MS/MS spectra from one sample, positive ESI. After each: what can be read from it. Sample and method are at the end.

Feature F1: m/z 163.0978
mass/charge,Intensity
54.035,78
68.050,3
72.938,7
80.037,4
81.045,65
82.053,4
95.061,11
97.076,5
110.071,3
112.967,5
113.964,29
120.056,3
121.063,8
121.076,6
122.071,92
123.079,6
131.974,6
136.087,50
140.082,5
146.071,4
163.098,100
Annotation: By mass alone: 136.087 C7H10N3+, 122.071 C6H8N3+, 121.076 C7H9N2+, 97.076 C5H9N2+, 95.061 C5H7N2+, 81.045 C4H5N2+. Observed at 623 s.

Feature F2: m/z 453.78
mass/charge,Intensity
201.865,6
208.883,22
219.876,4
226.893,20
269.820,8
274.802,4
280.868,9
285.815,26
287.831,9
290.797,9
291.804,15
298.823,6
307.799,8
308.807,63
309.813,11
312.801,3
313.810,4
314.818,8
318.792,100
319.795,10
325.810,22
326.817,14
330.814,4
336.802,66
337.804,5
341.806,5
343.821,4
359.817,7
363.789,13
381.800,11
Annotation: Likely inorganic or metal-containing ion. (p = 0.80). Observed at 623 s.

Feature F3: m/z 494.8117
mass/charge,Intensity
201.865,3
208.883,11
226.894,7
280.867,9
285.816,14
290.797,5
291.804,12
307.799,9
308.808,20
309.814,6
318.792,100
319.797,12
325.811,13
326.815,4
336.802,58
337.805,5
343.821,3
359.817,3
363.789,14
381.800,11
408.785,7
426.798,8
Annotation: Likely inorganic or metal-containing ion. (p = 0.80). Observed at 623 s.

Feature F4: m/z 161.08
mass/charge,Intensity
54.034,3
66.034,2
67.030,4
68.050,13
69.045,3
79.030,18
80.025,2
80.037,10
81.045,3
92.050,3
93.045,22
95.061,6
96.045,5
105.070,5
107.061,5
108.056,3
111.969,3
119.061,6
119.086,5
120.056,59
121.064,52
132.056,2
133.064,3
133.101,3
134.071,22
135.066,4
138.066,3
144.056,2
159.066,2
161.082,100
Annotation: By mass alone: 107.061 C6H7N2+, 96.045 C5H6NO+, 95.061 C5H7N2+, 93.045 C5H5N2+, 81.045 C4H5N2+, 79.030 C4H3N2+. Observed at 624 s.

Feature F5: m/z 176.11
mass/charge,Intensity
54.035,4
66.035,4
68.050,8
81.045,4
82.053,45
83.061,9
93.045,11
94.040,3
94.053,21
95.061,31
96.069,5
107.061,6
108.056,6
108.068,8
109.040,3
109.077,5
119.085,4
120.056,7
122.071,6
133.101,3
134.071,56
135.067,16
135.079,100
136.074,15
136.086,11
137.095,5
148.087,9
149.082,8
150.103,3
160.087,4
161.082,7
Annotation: Unassigned. Observed at 624 s.

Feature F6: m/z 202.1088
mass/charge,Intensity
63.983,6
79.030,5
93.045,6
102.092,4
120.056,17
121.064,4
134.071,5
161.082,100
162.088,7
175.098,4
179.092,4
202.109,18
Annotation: By mass alone: 161.082 C8H9N4+, 134.071 C7H8N3+, 120.056 C6H6N3+, 93.045 C5H5N2+. Observed at 625 s.

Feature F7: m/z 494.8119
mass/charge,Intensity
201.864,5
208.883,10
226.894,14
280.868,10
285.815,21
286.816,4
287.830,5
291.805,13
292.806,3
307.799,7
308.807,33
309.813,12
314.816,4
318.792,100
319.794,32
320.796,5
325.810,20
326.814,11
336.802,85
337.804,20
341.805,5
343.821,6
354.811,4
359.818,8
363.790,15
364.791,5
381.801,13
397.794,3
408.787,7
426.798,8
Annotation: Likely inorganic or metal-containing ion. (p = 0.80). Observed at 625 s.

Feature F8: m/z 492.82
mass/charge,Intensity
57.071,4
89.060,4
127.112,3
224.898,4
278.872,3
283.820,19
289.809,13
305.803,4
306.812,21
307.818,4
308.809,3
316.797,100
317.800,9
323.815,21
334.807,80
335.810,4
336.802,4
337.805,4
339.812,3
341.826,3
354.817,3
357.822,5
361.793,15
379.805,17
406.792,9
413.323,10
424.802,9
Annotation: Likely inorganic or metal-containing ion. (p = 0.80). Observed at 625 s.

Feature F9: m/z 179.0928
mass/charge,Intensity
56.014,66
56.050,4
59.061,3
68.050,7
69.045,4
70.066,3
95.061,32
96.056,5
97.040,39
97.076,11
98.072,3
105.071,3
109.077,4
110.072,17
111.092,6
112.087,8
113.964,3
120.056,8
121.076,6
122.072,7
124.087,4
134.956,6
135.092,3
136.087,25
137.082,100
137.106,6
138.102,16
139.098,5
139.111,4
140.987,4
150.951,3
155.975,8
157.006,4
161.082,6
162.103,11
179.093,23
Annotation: By mass alone: 161.082 C7H13O4+, 137.082 C6H9N4+, 136.087 C7H10N3+, 122.072 C6H8N3+, 121.076 C7H9N2+, 120.056 C6H6N3+, 112.087 C5H10N3+, 111.092 C6H11N2+, 110.072 C5H8N3+, 97.076 C5H9N2+, 97.040 C4H5N2O+, 95.061 C5H7N2+. Often a marker: 110.072 (histidine immonium); isomers are possible. Observed at 625 s.

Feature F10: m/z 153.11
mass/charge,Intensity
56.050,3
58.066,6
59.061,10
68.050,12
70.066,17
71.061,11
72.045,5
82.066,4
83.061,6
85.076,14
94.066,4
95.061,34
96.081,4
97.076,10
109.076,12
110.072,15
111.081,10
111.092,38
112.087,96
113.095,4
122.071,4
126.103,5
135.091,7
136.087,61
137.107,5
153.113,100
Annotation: By mass alone: 85.076 C4H9N2+. Observed at 625 s.

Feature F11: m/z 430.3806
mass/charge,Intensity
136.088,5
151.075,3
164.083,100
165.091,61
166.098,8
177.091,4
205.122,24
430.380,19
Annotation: By mass alone: 166.098 C8H12N3O+. Observed at 626 s.

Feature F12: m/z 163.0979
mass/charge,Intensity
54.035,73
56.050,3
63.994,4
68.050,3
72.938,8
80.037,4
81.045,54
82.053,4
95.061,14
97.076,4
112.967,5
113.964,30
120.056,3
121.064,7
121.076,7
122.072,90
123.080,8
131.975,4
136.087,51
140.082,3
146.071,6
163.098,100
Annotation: By mass alone: 146.071 C8H8N3+, 136.087 C7H10N3+, 123.080 C8H11O+, 122.072 C6H8N3+, 121.076 C7H9N2+, 95.061 C5H7N2+, 81.045 C4H5N2+. Observed at 626 s.

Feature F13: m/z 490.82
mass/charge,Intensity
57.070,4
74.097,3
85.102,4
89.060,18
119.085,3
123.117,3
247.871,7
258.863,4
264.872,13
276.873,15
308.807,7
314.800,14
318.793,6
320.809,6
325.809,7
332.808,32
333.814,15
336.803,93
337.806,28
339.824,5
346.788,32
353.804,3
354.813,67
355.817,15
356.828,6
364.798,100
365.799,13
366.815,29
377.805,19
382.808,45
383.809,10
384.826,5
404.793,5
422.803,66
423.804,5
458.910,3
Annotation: Likely inorganic or metal-containing ion. (p = 0.80). Observed at 626 s.

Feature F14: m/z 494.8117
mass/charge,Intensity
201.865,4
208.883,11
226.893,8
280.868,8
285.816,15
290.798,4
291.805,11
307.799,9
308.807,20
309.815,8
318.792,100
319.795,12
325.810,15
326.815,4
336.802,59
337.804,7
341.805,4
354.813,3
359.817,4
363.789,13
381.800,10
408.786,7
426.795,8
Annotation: Likely inorganic or metal-containing ion. (p = 0.80). Observed at 627 s.

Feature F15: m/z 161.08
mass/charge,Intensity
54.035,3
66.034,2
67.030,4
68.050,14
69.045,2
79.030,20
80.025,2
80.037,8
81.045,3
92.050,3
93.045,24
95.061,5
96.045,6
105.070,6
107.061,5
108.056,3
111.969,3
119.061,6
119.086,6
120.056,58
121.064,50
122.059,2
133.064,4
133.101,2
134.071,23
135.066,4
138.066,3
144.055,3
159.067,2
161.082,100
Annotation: By mass alone: 107.061 C6H7N2+, 96.045 C5H6NO+, 95.061 C5H7N2+, 93.045 C5H5N2+, 81.045 C4H5N2+, 79.030 C4H3N2+, 68.050 C4H6N+, 67.030 C3H3N2+. Observed at 627 s.

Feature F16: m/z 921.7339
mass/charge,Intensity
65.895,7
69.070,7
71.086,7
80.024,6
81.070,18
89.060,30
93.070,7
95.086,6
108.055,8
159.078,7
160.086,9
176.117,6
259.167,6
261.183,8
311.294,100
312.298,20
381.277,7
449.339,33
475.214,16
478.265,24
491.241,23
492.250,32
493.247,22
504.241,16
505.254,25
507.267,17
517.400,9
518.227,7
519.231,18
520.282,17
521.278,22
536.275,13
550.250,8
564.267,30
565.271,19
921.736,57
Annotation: By mass alone: 95.086 C7H11+, 93.070 C7H9+, 89.060 C4H9O2+, 81.070 C6H9+, 71.086 C5H11+, 69.070 C5H9+. Often a marker: 89.060 (polyethylene glycol unit); isomers are possible. Observed at 627 s.

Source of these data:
Organism: Euphorbiaceae
Instrument: Q-Exactive Plus
Study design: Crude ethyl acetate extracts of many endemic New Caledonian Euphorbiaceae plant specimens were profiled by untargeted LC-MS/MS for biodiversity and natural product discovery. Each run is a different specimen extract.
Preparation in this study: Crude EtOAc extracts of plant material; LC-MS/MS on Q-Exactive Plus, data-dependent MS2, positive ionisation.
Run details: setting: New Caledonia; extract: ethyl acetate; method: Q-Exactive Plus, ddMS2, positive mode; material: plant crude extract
Study: New Caledonian Euphorbiaceae part2
